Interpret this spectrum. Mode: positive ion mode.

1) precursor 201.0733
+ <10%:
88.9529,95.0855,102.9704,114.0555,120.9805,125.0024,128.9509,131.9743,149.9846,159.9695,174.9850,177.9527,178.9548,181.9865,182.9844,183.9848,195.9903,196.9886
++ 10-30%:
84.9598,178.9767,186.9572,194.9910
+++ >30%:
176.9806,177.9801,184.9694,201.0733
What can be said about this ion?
Ion formula C7H14NaO5+; adduct and structure open. Another ion of the same compound would help confirm this. Some main peaks are unassigned, so the spectrum may be mixed. Observed at 0.7 min.

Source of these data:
Instrument: Q Exactive
Study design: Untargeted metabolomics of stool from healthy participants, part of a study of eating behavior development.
Run type: blank
Method: C18 RP-UHPLC, Q Exactive, positive mode
Title: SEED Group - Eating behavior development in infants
Tags: Metabolomics
